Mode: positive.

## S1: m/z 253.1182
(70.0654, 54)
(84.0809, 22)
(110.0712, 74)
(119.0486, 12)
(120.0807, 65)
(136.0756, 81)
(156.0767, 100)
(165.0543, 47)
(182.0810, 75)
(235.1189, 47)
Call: Fragment formulas: 182.0810 C9H12NO3+, 165.0543 C9H9O3+, 136.0756 C8H10NO+, 120.0807 C8H10N+, 84.0809 C5H10N+, 70.0654 C4H8N+. Ion formula C12H17N2O4+; adduct and structure open. Class: Carboxylic acids and derivatives. Retention time: 0.4 min.

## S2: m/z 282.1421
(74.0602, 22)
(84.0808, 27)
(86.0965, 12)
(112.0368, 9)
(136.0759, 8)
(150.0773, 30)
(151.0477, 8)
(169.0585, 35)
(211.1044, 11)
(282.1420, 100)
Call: Likely formula C11H21N3O4 ([M+Na]+, ion C11H21N3NaO4+). A better scan would help confirm this. Retention time: 0.4 min.

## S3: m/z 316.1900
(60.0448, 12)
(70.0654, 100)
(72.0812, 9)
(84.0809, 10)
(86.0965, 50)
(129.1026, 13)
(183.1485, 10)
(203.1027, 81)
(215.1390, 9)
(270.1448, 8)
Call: Fragments with one fitting formula: 129.1026 C6H13N2O+, 86.0965 C5H12N+, 84.0809 C5H10N+, 70.0654 C4H8N+, 60.0448 C2H6NO+. Retention time: 0.6 min.

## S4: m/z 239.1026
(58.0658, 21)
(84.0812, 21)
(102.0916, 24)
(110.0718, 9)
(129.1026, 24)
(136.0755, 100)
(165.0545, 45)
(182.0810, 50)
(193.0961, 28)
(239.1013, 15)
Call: Neutral losses: CH2O2 to 193.0961. Fragments: 182.0810 C9H12NO3+, 165.0545 C9H9O3+, 136.0755 C8H10NO+. [M+H]+ of C11H14N2O4; probably Gly-Tyr, NCC(=O)NC(Cc1ccc(O)cc1)C(=O)O or a near isomer. Class: Carboxylic acids and derivatives. Retention time: 0.4 min.
Ranked candidates for C11H14N2O4 [M+H]+: Gly-Tyr, NCC(=O)NC(Cc1ccc(O)cc1)C(=O)O, p=0.90; something else, p=0.10

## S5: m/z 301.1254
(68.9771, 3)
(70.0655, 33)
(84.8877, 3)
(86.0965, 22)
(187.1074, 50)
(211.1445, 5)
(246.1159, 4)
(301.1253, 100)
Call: Fragments with one fitting formula: 86.0965 C5H12N+, 70.0655 C4H8N+. Retention time: 0.8 min.

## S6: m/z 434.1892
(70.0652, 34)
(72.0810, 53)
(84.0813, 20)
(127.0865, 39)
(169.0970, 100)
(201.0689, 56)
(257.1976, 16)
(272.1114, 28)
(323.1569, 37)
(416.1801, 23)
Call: Neutral losses: H2O to 416.1801. Fragment formulas: 169.0970 C8H13N2O2+, 127.0865 C6H11N2O+, 72.0810 C4H10N+. Likely formula C17H31N5O4S2 ([M+H]+, ion C17H32N5O4S2+). Class: Carboxylic acids and derivatives. Retention time: 0.4 min.

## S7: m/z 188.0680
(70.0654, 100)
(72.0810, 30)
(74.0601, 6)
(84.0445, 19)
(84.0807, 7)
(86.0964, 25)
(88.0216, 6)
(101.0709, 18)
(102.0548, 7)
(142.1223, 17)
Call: Best ion formula, uncertain: C9H11NNaO2+. Possibly formed in the source. Retention time: 0.5 min.

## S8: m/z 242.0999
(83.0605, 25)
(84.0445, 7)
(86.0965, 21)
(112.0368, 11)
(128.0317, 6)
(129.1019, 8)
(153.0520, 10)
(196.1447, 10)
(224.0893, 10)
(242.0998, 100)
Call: Neutral losses: H2O to 224.0893. Fragment formulas: 112.0368 C3H7NNaO2+, 86.0965 C5H12N+. Likely pantothenic acid, CC(C)(CO)C(O)C(=O)NCCC(=O)O (C9H17NO5, [M+Na]+). Retention time: 0.5 min.
Ranked candidates for C9H17NO5 [M+Na]+: pantothenic acid, CC(C)(CO)C(O)C(=O)NCCC(=O)O, p=0.87; something else, p=0.13

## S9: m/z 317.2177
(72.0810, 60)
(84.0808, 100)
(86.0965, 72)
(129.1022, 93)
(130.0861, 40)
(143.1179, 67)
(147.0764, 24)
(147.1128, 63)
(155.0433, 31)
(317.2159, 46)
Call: Tentatively isoleucylglycyllysine, CCC(C)C(N)C(=O)NCC(=O)NC(CCCCN)C(=O)O or a related isomer (C14H28N4O4, [M+H]+). Class: Polypeptides. Retention time: 0.4 min.
Ranked candidates for C14H28N4O4 [M+H]+: leucylglycyllysine, CC(C)CC(N)C(=O)NCC(=O)NC(CCCCN)C(=O)O, p=0.15; isoleucylglycyllysine, CCC(C)C(N)C(=O)NCC(=O)NC(CCCCN)C(=O)O, p=0.06; something else, p=0.79

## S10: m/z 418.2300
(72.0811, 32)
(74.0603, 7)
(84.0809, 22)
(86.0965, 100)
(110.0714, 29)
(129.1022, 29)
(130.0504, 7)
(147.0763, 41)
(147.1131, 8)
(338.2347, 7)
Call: Fragments with one fitting formula: 147.0763 C5H11N2O3+, 129.1022 C6H13N2O+, 86.0965 C5H12N+, 84.0809 C5H10N+, 72.0811 C4H10N+. Formula candidates: C17H32N5O7+ (87% of fragment height). Retention time: 0.5 min.

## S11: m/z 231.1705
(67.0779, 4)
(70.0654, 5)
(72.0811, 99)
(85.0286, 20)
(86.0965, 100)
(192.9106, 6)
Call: Fragment formulas: 86.0965 C5H12N+, 85.0286 C4H5O2+, 72.0811 C4H10N+, 70.0654 C4H8N+. Likely formula C11H22N2O3 ([M+H]+, ion C11H23N2O3+). Retention time: 0.9 min.
Ranked candidates for C11H22N2O3 [M+H]+: Valylleucine, CC(C)CC(NC(=O)C(N)C(C)C)C(=O)O, p=0.18; ValylIsoleucine, CCC(C)C(NC(=O)C(N)C(C)C)C(=O)O, p=0.08; something else, p=0.74

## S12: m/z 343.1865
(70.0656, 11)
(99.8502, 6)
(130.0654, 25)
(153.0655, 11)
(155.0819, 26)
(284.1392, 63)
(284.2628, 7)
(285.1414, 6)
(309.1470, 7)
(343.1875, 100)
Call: Assigned ions: 284.1392 C16H18N3O2+, 155.0819 C7H11N2O2+, 153.0655 C7H9N2O2+, 130.0654 C9H8N+. Tentatively NC(N)=NCCCC1NC(=O)C(Cc2c[nH]c3ccccc23)NC1=O or a related isomer (C17H22N6O2, [M+H]+). Class: Indoles and derivatives. Retention time: 1.0 min.
Ranked candidates for C17H22N6O2 [M+H]+: NC(N)=NCCCC1NC(=O)C(Cc2c[nH]c3ccccc23)NC1=O, p=0.53; something else, p=0.47

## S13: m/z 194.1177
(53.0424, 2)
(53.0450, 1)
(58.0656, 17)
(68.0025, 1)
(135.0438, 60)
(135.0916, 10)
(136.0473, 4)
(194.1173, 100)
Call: Neutral losses: C3H9N to 135.0438. Peaks explained: 135.0438 C8H7O2+, 58.0656 C3H8N+. [M]+ of C11H16NO2; best candidate, uncertain: (4-carboxyphenyl)methyl-trimethylazanium, C[N+](C)(C)Cc1ccc(C(=O)O)cc1. Retention time: 0.7 min.
Ranked candidates for C11H16NO2 [M]+: (4-carboxyphenyl)methyl-trimethylazanium, C[N+](C)(C)Cc1ccc(C(=O)O)cc1, p=0.56; (3-carboxyphenyl)methyl-trimethylazanium, C[N+](C)(C)Cc1cccc(C(=O)O)c1, p=0.06; something else, p=0.38

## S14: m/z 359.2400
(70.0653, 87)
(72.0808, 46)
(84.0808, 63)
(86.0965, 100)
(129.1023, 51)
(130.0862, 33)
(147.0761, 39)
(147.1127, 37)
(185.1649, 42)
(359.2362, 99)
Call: Formula candidates: C15H31N6O4+ (100% of fragment height). If right, neutral C15H30N6O4, [M+H]+. Assuming C15H31N6O4+: fragment formulas: 185.1649 C10H21N2O+, 129.1023 C6H13N2O+, 86.0965 C5H12N+, 84.0808 C5H10N+, 72.0808 C4H10N+, 70.0653 C4H8N+. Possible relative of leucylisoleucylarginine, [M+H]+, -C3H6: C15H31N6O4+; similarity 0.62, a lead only. Retention time: 0.5 min.

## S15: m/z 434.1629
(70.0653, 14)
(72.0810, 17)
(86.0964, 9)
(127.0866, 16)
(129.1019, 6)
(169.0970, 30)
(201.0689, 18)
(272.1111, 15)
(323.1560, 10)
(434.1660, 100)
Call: Neutral losses: C6H10O5 to 272.1111. Fragments with one fitting formula: 127.0866 C6H11N2O+, 86.0964 C5H12N+, 72.0810 C4H10N+, 70.0653 C4H8N+. Retention time: 0.4 min.

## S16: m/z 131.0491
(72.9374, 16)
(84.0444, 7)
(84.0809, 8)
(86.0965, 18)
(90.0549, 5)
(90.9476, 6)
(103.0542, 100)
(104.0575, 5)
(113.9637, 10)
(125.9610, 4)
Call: Neutral losses: CO to 103.0542. Fragments with one fitting formula: 103.0542 C8H7+, 84.0809 C5H10N+. Retention time: 0.5 min.

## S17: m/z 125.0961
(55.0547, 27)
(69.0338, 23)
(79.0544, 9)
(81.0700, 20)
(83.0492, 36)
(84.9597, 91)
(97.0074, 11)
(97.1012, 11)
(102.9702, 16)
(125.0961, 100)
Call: Neutral losses: CO to 97.1012, C3H6 to 83.0492, C2H6O to 79.0544, C4H8 to 69.0338. Assigned ions: 83.0492 C5H7O+, 81.0700 C6H9+, 69.0338 C4H5O+, 55.0547 C4H7+. Likely formula C8H12O ([M+H]+, ion C8H13O+). Retention time: 0.7 min.

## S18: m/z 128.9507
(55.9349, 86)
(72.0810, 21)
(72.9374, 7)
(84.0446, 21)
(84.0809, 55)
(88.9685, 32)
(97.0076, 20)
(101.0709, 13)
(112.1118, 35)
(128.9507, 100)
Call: Reads as inorganic or metal-containing ion. Retention time: 0.8 min.

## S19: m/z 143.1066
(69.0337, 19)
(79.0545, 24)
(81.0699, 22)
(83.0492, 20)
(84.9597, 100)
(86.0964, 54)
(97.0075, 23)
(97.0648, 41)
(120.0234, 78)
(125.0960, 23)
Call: Neutral losses: H2O to 125.0960, C2H6O to 97.0648. Fragments with one fitting formula: 125.0960 C8H13O+, 97.0648 C6H9O+, 86.0964 C5H12N+, 83.0492 C5H7O+, 81.0699 C6H9+. Retention time: 0.7 min.

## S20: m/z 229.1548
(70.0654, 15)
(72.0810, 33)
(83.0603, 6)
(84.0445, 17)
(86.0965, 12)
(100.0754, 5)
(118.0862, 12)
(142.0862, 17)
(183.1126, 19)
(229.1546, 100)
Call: Neutral losses: C2H6O to 183.1126. Peaks explained: 183.1126 C9H15N2O2+, 72.0810 C4H10N+. Likely Tmap, CC(C(=O)N1CCCC1C(=O)[O-])[N+](C)(C)C (C11H21N2O3, [M]+). Class: Carboxylic acids and derivatives. Retention time: 0.4 min.
Ranked candidates for C11H20N2O3 [M]+: Tmap, CC(C(=O)N1CCCC1C(=O)[O-])[N+](C)(C)C, p=0.71; something else, p=0.29

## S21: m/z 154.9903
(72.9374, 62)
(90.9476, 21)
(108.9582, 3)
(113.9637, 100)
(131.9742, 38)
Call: Reads as inorganic or metal-containing ion. Retention time: 0.7 min.

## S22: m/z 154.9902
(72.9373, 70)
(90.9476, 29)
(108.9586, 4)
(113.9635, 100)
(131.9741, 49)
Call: Reads as inorganic or metal-containing ion. Retention time: 1.0 min.

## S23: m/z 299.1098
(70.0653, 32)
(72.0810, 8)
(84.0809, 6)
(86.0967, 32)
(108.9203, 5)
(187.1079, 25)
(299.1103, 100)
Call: Fragments with one fitting formula: 86.0967 C5H12N+, 84.0809 C5H10N+, 72.0810 C4H10N+, 70.0653 C4H8N+. Retention time: 0.6 min.

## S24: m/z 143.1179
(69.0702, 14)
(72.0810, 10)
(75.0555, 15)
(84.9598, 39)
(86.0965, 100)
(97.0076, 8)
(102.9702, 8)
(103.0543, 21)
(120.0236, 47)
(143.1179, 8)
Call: Neutral losses: C5H8 to 75.0555. Fragment formulas: 86.0965 C5H12N+, 75.0555 C2H7N2O+. Likely formula C7H14N2O ([M+H]+, ion C7H15N2O+). Retention time: 0.6 min.

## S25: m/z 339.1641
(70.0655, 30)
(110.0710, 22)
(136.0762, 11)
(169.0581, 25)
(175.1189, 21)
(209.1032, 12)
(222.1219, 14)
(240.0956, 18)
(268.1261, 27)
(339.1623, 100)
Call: Peaks explained: 268.1261 C10H19N3NaO4+, 169.0581 C5H10N2NaO3+, 70.0655 C4H8N+. Best ion formula, uncertain: C13H24N4NaO5+. Retention time: 0.4 min.
Ranked candidates for C13H24N4O5 [M+Na]+: Asn-Ile-Ala, CCC(C)C(NC(=O)C(N)CC(N)=O)C(=O)NC(C)C(=O)O, p=0.15; something else, p=0.85

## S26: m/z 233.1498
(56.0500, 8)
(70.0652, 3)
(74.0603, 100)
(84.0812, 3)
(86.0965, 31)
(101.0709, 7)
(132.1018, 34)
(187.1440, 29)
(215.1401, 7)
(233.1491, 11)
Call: Neutral losses: CH2O2 to 187.1440. Main product ions: 132.1018 C6H14NO2+, 74.0603 C3H8NO+. Likely formula C10H20N2O4 ([M+H]+, ion C10H21N2O4+). Retention time: 0.5 min.
Ranked candidates for C10H20N2O4 [M+H]+: Threonylleucine, CC(C)CC(NC(=O)C(N)C(C)O)C(=O)O, p=0.30; Thr-Ile, CCC(C)C(NC(=O)C(N)C(C)O)C(=O)O, p=0.10; something else, p=0.60

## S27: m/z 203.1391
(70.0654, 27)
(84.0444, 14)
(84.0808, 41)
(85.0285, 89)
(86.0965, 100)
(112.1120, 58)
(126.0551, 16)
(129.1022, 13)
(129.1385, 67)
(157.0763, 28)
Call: Neutral losses: C2H2O3 to 129.1385. Peaks explained: 129.1385 C7H17N2+, 112.1120 C7H14N+, 86.0965 C5H12N+, 85.0285 C4H5O2+. Likely formula C9H18N2O3 ([M+H]+, ion C9H19N2O3+). Class: Carboxylic acids and derivatives. Retention time: 0.4 min.

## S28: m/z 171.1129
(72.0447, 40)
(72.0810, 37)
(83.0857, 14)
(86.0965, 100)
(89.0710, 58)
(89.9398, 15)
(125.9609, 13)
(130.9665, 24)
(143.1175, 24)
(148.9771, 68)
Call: Neutral losses: CO to 143.1175. Fragments: 89.0710 C3H9N2O+, 86.0965 C5H12N+. Likely formula C8H14N2O2 ([M+H]+, ion C8H15N2O2+). Retention time: 0.6 min.
Ranked candidates for C8H14N2O2 [M+H]+: 2-methyl-5-propan-2-yl-2,5-dihydropyrazine-3,6-diol, CC1N=C(O)C(C(C)C)N=C1O, p=0.06; 3-(2-methylpropyl)piperazine-2,5-dione, CC(C)CC1NC(=O)CNC1=O, p=0.04; something else, p=0.90

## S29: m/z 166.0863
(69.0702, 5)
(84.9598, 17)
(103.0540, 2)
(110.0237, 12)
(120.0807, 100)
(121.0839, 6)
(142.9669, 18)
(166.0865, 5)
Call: Neutral losses: CH2O2 to 120.0807, C4H8 to 110.0237. Fragment formulas: 120.0807 C8H10N+, 110.0237 C5H4NO2+, 69.0702 C5H9+. Likely Phenylalanine, NC(Cc1ccccc1)C(=O)O (C9H11NO2, [M+H]+). Class: Carboxylic acids and derivatives. Retention time: 0.6 min.
Ranked candidates for C9H11NO2 [M+H]+: Phenylalanine, NC(Cc1ccccc1)C(=O)O, p=0.88; something else, p=0.12

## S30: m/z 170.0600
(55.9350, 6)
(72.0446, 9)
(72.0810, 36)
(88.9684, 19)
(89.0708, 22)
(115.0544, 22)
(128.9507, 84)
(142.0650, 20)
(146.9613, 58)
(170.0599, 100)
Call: Neutral losses: CO to 142.0650. Ion formula C11H8NO+; adduct and structure open. A better scan would help confirm this. Some main peaks are unassigned, so the spectrum may be mixed. Retention time: 0.9 min.

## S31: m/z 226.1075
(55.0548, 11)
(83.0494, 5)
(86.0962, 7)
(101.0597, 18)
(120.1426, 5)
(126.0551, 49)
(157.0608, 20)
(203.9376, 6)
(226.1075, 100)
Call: Fragment formulas: 126.0551 C6H8NO2+, 101.0597 C5H9O2+, 55.0548 C4H7+. Best ion formula, uncertain: C11H16NO4+. Retention time: 0.9 min.
Ranked candidates for C11H15NO4 [M+H]+: 5-(3-hydroxy-2-methyl-4-oxo-1-pyridinyl)pentanoic acid, Cc1c(O)c(=O)ccn1CCCCC(=O)O, p=0.35; something else, p=0.65

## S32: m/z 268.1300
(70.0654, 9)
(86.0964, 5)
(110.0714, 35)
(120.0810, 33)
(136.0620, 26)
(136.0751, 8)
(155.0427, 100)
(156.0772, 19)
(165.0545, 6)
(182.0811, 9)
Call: Fragments with one fitting formula: 120.0810 C8H10N+, 86.0964 C5H12N+, 70.0654 C4H8N+. Retention time: 0.5 min.

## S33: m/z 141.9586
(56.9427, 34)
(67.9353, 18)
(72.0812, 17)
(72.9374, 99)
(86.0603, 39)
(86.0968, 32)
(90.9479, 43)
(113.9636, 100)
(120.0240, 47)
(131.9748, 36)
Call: Reads as inorganic or metal-containing ion. Retention time: 0.5 min.

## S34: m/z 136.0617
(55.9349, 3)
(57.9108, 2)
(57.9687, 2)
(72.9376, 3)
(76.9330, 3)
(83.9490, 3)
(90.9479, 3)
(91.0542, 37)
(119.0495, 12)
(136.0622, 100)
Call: Ion formula C5H6N5+; adduct and structure open. Retention time: 1.0 min.

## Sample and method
Organism: Rattus norvegicus
Mass spectrometer: Q Exactive
Study design: Rat cecum samples from two sites (MI and NY) were profiled by untargeted metabolomics as part of a study mapping gene-microbiome interactions and their effect on the microbiome and metabolome. Samples are run in plates together with blanks, washes and standard mixes.
Setting: site NY
Extract: 50% MeOH
Material: cecum
Method: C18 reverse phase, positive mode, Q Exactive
Data set: CMI - SEED - Cecum Metabolomics
MassIVE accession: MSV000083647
